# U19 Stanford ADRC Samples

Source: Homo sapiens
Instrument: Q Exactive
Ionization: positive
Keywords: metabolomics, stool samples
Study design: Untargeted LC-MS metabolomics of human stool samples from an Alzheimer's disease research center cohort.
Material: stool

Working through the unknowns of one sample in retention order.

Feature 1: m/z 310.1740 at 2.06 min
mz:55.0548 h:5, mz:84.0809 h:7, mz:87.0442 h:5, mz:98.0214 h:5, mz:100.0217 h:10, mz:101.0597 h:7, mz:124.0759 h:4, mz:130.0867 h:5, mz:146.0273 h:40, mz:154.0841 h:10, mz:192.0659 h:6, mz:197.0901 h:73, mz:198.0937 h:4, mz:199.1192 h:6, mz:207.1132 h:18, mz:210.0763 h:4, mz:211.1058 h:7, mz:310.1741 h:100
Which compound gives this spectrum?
Ion C13H25N3NaO4+, likely [M+Na]+ of C13H25N3O4; structure open.
Annotated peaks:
- 55.0548 C4H7+
- 84.0809 C5H10N+
- 87.0442 C4H7O2+
- 98.0214 C2H5NNaO2+
- 101.0597 C5H9O2+
- 124.0759 C7H10NO+
- 130.0867 C6H12NO2+
- 154.0841 C6H13NNaO2+
- 197.0901 C7H14N2NaO3+
- 207.1132 C11H15N2O2+
- 211.1058 C8H16N2NaO3+ (loss of C5H9NO)
- 310.1741 precursor

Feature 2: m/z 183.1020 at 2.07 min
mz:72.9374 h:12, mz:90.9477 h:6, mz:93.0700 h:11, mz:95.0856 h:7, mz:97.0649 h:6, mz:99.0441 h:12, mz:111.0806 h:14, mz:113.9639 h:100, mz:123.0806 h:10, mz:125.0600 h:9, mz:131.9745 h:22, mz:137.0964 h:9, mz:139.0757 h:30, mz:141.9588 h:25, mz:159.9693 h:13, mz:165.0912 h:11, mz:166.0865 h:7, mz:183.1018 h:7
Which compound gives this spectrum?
Likely inorganic or metal-containing ion.

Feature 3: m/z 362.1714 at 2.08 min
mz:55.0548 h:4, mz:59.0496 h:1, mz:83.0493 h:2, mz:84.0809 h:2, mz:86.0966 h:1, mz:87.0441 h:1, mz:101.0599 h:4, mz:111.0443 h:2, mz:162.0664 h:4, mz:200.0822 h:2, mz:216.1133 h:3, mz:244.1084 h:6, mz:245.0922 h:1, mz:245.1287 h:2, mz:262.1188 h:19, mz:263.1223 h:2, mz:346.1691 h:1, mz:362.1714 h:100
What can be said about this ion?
Ranked ion formulas (unconfirmed): C18H24N3O5+ (88% of fragment height). Top candidate: [M+H]+ of C18H23N3O5. If C18H24N3O5+: main product ions: 262.1188 C13H16N3O3+, 245.1287 C14H17N2O2+, 245.0922 C13H13N2O3+, 244.1084 C13H14N3O2+, 216.1133 C12H14N3O+, 200.0822 C11H10N3O+, 162.0664 C8H8N3O+, 111.0443 C6H7O2+, 101.0599 C5H9O2+, 87.0441 C4H7O2+, 86.0966 C5H12N+, 84.0809 C5H10N+, 83.0493 C5H7O+, 59.0496 C3H7O+, 55.0548 C4H7+. Neutral losses: C6H10O4 to 216.1133.

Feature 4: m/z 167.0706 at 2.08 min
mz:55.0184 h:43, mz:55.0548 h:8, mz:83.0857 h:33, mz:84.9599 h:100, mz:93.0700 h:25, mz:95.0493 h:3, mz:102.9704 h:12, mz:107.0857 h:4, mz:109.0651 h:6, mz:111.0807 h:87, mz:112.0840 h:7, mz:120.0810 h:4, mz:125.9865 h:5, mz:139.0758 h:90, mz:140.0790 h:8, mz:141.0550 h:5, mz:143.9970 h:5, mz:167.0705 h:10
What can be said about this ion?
Ion formula C9H11O3+; adduct and structure open.
Annotated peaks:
- 55.0184 C3H3O+
- 55.0548 C4H7+
- 83.0857 C6H11+ (loss of C3O3)
- 93.0700 C7H9+ (loss of C2H2O3)
- 109.0651 C7H9O+ (loss of C2H2O2)
- 111.0807 C7H11O+ (loss of C2O2)
- 139.0758 C8H11O2+ (loss of CO)
- 141.0550 C7H9O3+ (loss of C2H2)
- 167.0705 precursor

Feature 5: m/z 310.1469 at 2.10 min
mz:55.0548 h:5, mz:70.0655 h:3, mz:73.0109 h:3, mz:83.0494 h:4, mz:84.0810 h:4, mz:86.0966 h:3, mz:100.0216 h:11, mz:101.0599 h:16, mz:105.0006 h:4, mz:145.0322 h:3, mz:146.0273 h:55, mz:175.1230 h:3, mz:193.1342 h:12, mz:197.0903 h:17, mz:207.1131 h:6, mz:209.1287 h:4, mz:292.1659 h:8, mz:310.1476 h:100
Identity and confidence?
By mass alone: 101.0599 C5H9O2+, 86.0966 C5H12N+, 84.0810 C5H10N+, 83.0494 C5H7O+, 70.0655 C4H8N+, 55.0548 C4H7+.

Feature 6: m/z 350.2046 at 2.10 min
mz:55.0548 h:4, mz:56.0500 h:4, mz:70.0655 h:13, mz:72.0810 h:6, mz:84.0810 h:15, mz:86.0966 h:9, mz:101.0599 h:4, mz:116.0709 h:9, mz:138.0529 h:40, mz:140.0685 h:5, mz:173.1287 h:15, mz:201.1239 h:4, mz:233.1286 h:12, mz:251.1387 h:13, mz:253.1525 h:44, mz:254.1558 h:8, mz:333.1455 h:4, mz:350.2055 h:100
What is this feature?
Ion formula probably C16H29N3NaO4+.
Annotated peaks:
- 55.0548 C4H7+
- 56.0500 C3H6N+
- 70.0655 C4H8N+
- 72.0810 C4H10N+
- 84.0810 C5H10N+
- 86.0966 C5H12N+
- 101.0599 C5H9O2+
- 116.0709 C5H10NO2+
- 138.0529 C5H9NNaO2+
- 140.0685 C5H11NNaO2+
- 173.1287 C8H17N2O2+
- 201.1239 C9H17N2O3+
- 233.1286 C13H17N2O2+
- 251.1387 C13H19N2O3+ (loss of C3H10NNaO)
- 253.1525 C11H22N2NaO3+ (loss of C5H7NO)
- 350.2055 precursor
Ranked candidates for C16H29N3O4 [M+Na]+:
- Val-Leu-Pro, CC(C)CC(NC(=O)C(N)C(C)C)C(=O)N1CCCC1C(=O)O 0.09
- Ile-Val-Pro, CCC(C)C(N)C(=O)NC(C(=O)N1CCCC1C(=O)O)C(C)C 0.07
- Val-Ile-Pro, CCC(C)C(NC(=O)C(N)C(C)C)C(=O)N1CCCC1C(=O)O 0.07
- Leu-Val-Pro, CC(C)CC(N)C(=O)NC(C(=O)N1CCCC1C(=O)O)C(C)C 0.06
- none of these 0.71

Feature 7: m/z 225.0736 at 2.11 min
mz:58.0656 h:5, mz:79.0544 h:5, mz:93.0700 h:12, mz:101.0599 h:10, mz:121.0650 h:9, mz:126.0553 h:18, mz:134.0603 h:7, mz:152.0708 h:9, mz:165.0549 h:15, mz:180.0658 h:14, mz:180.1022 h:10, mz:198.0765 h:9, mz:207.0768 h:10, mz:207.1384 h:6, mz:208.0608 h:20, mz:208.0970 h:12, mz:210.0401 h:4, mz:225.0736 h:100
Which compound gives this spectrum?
Ion formula probably C9H14NaO5+. This scan alone may not settle the call.

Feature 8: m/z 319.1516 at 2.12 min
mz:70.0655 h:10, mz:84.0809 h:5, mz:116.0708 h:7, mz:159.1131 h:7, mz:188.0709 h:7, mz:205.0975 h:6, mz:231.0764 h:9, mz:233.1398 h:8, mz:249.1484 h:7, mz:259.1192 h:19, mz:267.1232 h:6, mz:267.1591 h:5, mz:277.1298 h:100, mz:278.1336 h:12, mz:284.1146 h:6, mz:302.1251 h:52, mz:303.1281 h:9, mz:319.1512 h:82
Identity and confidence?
Ion formula probably C14H19N6O3+. This scan alone may not settle the call.
Annotated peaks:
- 70.0655 C4H8N+
- 84.0809 C5H10N+
- 116.0708 C5H10NO2+
- 159.1131 C7H15N2O2+
- 188.0709 C11H10NO2+
- 205.0975 C11H13N2O2+
- 231.0764 C12H11N2O3+ (loss of C2H8N4)
- 233.1398 C12H17N4O+ (loss of C2H2N2O2)
- 259.1192 C13H15N4O2+ (loss of CH4N2O)
- 277.1298 C13H17N4O3+ (loss of CH2N2)
- 284.1146 C14H14N5O2+ (loss of H2O + NH3)
- 302.1251 C14H16N5O3+ (loss of NH3)
- 319.1512 precursor

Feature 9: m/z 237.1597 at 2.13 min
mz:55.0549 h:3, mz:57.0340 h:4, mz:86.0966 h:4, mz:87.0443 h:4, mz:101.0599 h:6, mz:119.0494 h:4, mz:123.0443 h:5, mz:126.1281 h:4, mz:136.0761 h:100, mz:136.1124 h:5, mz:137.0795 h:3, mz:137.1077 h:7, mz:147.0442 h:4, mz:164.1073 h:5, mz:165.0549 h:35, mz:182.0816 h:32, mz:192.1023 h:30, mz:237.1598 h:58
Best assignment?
Ion formula probably C13H21N2O2+.
Annotated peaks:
- 101.0599 C5H9O2+
- 123.0443 C7H7O2+
- 136.0761 C8H10NO+
- 136.1124 C9H14N+
- 137.1077 C8H13N2+
- 164.1073 C10H14NO+ (loss of C3H7NO)
- 192.1023 C11H14NO2+ (loss of C2H7N)
- 237.1598 precursor

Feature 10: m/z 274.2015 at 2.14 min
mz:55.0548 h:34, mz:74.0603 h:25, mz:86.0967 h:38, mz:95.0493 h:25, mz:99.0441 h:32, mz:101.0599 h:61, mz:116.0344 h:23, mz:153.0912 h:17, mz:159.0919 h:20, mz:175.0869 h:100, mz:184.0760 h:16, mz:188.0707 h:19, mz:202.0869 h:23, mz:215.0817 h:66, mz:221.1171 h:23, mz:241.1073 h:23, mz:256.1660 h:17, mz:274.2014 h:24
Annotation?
Ion formula probably C14H28NO4+.

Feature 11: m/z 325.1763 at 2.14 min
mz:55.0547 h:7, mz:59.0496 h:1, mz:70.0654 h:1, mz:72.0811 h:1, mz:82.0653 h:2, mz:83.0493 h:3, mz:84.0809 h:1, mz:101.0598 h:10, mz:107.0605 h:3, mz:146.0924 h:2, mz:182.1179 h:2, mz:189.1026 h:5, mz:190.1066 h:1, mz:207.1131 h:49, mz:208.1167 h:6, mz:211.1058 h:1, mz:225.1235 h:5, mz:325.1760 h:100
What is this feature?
Ion formula probably C16H25N2O5+. This scan alone may not settle the call.
Annotated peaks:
- 55.0547 C4H7+
- 83.0493 C5H7O+
- 101.0598 C5H9O2+
- 107.0605 C6H7N2+
- 182.1179 C10H16NO2+
- 189.1026 C11H13N2O+
- 207.1131 C11H15N2O2+
- 225.1235 C11H17N2O3+
- 325.1760 precursor

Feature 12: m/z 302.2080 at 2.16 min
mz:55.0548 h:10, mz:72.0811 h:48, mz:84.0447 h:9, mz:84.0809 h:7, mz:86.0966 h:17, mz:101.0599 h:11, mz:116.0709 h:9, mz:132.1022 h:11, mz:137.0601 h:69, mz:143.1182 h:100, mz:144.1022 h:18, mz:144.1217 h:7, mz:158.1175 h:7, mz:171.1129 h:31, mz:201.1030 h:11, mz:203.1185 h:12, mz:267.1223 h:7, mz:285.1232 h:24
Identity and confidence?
Ion C14H28N3O4+, likely [M+H]+ of C14H27N3O4; structure open.
Annotated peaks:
- 55.0548 C4H7+
- 72.0811 C4H10N+
- 84.0447 C4H6NO+
- 84.0809 C5H10N+
- 86.0966 C5H12N+
- 101.0599 C5H9O2+
- 116.0709 C5H10NO2+
- 132.1022 C6H14NO2+
- 137.0601 C8H9O2+
- 143.1182 C7H15N2O+
- 144.1022 C7H14NO2+
- 158.1175 C8H16NO2+
- 171.1129 C8H15N2O2+
- 203.1185 C12H15N2O+ (loss of C2H13NO3)
Ranked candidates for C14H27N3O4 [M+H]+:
- Ala-Val-Leu, CC(C)CC(NC(=O)C(NC(=O)C(C)N)C(C)C)C(=O)O 0.18
- Ala-Val-Ile, CCC(C)C(NC(=O)C(NC(=O)C(C)N)C(C)C)C(=O)O 0.09
- none of these 0.73

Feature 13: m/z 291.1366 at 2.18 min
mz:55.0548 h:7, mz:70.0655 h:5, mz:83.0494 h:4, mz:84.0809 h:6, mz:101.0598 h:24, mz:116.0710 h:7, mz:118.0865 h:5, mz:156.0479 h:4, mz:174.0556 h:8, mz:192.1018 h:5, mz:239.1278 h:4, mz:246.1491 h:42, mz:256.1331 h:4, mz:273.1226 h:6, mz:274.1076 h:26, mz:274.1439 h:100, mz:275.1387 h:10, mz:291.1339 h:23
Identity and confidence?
By mass alone: 116.0710 C5H10NO2+, 101.0598 C5H9O2+, 84.0809 C5H10N+, 70.0655 C4H8N+, 55.0548 C4H7+.

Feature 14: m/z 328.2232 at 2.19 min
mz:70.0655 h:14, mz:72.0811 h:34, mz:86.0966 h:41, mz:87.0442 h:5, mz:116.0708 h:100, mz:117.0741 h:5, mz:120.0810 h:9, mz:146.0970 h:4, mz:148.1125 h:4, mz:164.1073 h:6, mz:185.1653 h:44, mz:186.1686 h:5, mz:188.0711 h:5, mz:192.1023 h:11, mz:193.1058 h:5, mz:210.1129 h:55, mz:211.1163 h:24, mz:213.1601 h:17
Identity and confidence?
[M+H]+ of C16H29N3O4; a weak lead is Leu-Val-Pro, CC(C)CC(N)C(=O)NC(C(=O)N1CCCC1C(=O)O)C(C)C or something close to it. Class: Carboxylic acids and derivatives.
Annotated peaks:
- 70.0655 C4H8N+
- 72.0811 C4H10N+
- 86.0966 C5H12N+
- 87.0442 C4H7O2+
- 116.0708 C5H10NO2+
- 120.0810 C8H10N+
- 164.1073 C10H14NO+
- 185.1653 C10H21N2O+
- 210.1129 C11H16NO3+
- 213.1601 C11H21N2O2+
Ranked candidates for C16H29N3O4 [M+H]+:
- Ile-Val-Pro, CCC(C)C(N)C(=O)NC(C(=O)N1CCCC1C(=O)O)C(C)C 0.10
- Val-Ile-Pro, CCC(C)C(NC(=O)C(N)C(C)C)C(=O)N1CCCC1C(=O)O 0.08
- Leu-Val-Pro, CC(C)CC(N)C(=O)NC(C(=O)N1CCCC1C(=O)O)C(C)C 0.06
- Val-Leu-Pro, CC(C)CC(NC(=O)C(N)C(C)C)C(=O)N1CCCC1C(=O)O 0.04
- none of these 0.72

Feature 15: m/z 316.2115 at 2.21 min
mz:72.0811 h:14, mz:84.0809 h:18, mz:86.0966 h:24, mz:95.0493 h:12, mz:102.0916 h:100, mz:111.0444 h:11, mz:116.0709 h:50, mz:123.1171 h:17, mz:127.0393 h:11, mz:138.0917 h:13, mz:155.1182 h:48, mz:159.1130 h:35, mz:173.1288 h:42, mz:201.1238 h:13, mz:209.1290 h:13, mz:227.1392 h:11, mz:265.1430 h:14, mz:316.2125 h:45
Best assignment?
Ion C16H30NO5+, likely [M+H]+ of C16H29NO5; structure open. This scan alone may not settle the call.
Annotated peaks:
- 72.0811 C4H10N+
- 84.0809 C5H10N+
- 86.0966 C5H12N+
- 95.0493 C6H7O+
- 102.0916 C5H12NO+
- 111.0444 C6H7O2+
- 116.0709 C5H10NO2+
- 123.1171 C9H15+
- 127.0393 C6H7O3+
- 138.0917 C8H12NO+
- 316.2125 precursor
Ranked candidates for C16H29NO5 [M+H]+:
- COC(=O)CCC(=O)OCCN1C(C)(C)CC(O)CC1(C)C 0.11
- none of these 0.89
